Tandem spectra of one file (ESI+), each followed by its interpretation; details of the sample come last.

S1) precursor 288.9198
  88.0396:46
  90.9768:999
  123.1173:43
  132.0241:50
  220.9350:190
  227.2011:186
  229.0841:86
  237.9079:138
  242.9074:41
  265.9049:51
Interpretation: Reads as inorganic or metal-containing ion. (p = 0.80). tR 189 s.

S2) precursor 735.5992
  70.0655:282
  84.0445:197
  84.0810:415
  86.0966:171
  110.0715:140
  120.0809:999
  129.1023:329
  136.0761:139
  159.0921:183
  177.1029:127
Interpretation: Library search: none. No confident formula. By mass alone: 159.0921 C10H11N2+, 136.0761 C8H10NO+, 129.1023 C6H13N2O+, 120.0809 C8H10N+, 110.0715 C5H8N3+, 86.0966 C5H12N+, 84.0810 C5H10N+, 84.0445 C4H6NO+, 70.0655 C4H8N+. Possible markers: 159.0921 (tryptophan immonium), 120.0809 (phenylalanine immonium), 84.0810 (lysine or pipecolate immonium). tR 242 s.

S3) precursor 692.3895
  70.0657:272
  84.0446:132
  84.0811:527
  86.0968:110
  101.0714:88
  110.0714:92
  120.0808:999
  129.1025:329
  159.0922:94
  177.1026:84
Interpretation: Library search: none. No confident formula. By mass alone: 159.0922 C10H11N2+, 129.1025 C6H13N2O+, 120.0808 C8H10N+, 110.0714 C5H8N3+, 101.0714 C4H9N2O+, 86.0968 C5H12N+, 84.0811 C5H10N+, 84.0446 C4H6NO+, 70.0657 C4H8N+. Possible markers: 120.0808 (phenylalanine immonium), 84.0811 (lysine or pipecolate immonium), 70.0657 (proline immonium). tR 245 s.

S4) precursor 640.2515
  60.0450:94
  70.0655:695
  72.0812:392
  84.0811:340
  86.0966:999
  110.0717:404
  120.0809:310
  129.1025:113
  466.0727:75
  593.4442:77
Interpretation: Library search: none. No confident formula. By mass alone: 129.1025 C6H13N2O+, 120.0809 C8H10N+, 86.0966 C5H12N+, 84.0811 C5H10N+, 72.0812 C4H10N+, 70.0655 C4H8N+, 60.0450 C2H6NO+. Possible markers: 120.0809 (phenylalanine immonium), 86.0966 (leucine or isoleucine immonium), 84.0811 (lysine or pipecolate immonium). tR 268 s.

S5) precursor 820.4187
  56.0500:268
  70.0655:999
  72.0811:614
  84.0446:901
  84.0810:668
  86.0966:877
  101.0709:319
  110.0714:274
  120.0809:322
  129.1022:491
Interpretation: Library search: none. No confident formula. By mass alone: 129.1022 C6H13N2O+, 120.0809 C8H10N+, 110.0714 C5H8N3+, 101.0709 C4H9N2O+, 86.0966 C5H12N+, 84.0810 C5H10N+, 84.0446 C4H6NO+, 72.0811 C4H10N+, 70.0655 C4H8N+, 56.0500 C3H6N+. Possible markers: 120.0809 (phenylalanine immonium), 110.0714 (histidine immonium), 84.0810 (lysine or pipecolate immonium). tR 316 s.

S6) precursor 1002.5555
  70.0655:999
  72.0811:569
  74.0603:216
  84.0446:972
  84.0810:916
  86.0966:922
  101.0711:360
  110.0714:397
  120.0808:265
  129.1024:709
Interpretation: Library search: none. No confident formula. By mass alone: 129.1024 C6H13N2O+, 120.0808 C8H10N+, 110.0714 C5H8N3+, 101.0711 C4H9N2O+, 86.0966 C5H12N+, 84.0810 C5H10N+, 84.0446 C4H6NO+, 74.0603 C3H8NO+, 72.0811 C4H10N+, 70.0655 C4H8N+. Possible markers: 120.0808 (phenylalanine immonium), 110.0714 (histidine immonium), 86.0966 (leucine or isoleucine immonium). tR 318 s.

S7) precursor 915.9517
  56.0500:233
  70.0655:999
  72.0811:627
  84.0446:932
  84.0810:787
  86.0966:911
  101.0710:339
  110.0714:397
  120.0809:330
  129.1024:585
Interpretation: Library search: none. No confident formula. By mass alone: 129.1024 C6H13N2O+, 120.0809 C8H10N+, 110.0714 C5H8N3+, 101.0710 C4H9N2O+, 86.0966 C5H12N+, 84.0810 C5H10N+, 84.0446 C4H6NO+, 72.0811 C4H10N+, 70.0655 C4H8N+, 56.0500 C3H6N+. Possible markers: 120.0809 (phenylalanine immonium), 110.0714 (histidine immonium), 86.0966 (leucine or isoleucine immonium). tR 334 s.

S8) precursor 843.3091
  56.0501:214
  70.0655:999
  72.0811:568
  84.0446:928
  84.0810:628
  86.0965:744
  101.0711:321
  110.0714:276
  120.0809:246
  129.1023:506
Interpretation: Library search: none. No confident formula. By mass alone: 129.1023 C6H13N2O+, 120.0809 C8H10N+, 110.0714 C5H8N3+, 101.0711 C4H9N2O+, 86.0965 C5H12N+, 84.0810 C5H10N+, 84.0446 C4H6NO+, 72.0811 C4H10N+, 70.0655 C4H8N+, 56.0501 C3H6N+. Possible markers: 120.0809 (phenylalanine immonium), 110.0714 (histidine immonium), 86.0965 (leucine or isoleucine immonium). tR 339 s.

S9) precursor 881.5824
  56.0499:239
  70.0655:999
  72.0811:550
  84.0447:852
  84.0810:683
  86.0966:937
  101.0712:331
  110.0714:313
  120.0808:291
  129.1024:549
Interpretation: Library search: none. No confident formula. By mass alone: 129.1024 C6H13N2O+, 120.0808 C8H10N+, 110.0714 C5H8N3+, 101.0712 C4H9N2O+, 86.0966 C5H12N+, 84.0810 C5H10N+, 84.0447 C4H6NO+, 72.0811 C4H10N+, 70.0655 C4H8N+, 56.0499 C3H6N+. Possible markers: 120.0808 (phenylalanine immonium), 110.0714 (histidine immonium), 86.0966 (leucine or isoleucine immonium). tR 341 s.

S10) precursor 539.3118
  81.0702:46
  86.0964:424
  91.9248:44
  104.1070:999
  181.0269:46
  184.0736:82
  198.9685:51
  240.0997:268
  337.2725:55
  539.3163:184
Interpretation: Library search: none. No confident formula. By mass alone: 104.1070 C5H14NO+, 86.0964 C5H12N+. Possible markers: 104.1070 (choline). tR 358 s.

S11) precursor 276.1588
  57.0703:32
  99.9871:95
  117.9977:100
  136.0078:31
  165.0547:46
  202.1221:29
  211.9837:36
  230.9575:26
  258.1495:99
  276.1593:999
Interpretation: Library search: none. No confident formula. Neutral losses: H2O to 258.1495. By mass alone: 57.0703 C4H9+. tR 367 s.

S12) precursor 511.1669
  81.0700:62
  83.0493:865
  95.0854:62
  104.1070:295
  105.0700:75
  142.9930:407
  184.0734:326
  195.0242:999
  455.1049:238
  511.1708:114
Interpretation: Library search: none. No confident formula. Neutral losses: C4H8 to 455.1049. By mass alone: 105.0700 C8H9+, 104.1070 C5H14NO+, 95.0854 C7H11+, 83.0493 C5H7O+, 81.0700 C6H9+. Possible markers: 104.1070 (choline). tR 406 s.

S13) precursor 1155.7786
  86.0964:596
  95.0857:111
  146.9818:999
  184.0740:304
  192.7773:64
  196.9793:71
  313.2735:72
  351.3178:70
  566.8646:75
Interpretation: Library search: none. No confident formula. By mass alone: 95.0857 C7H11+, 86.0964 C5H12N+. tR 468 s.

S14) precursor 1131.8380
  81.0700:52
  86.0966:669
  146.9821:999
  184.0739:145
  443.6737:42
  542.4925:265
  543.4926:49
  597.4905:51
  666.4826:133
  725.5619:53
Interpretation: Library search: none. No confident formula. By mass alone: 86.0966 C5H12N+, 81.0700 C6H9+. tR 516 s.

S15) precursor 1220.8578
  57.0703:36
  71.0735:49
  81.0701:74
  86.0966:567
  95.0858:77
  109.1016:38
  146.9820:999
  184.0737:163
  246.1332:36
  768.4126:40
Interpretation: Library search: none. No confident formula. By mass alone: 95.0858 C7H11+, 86.0966 C5H12N+, 81.0701 C6H9+. tR 542 s.
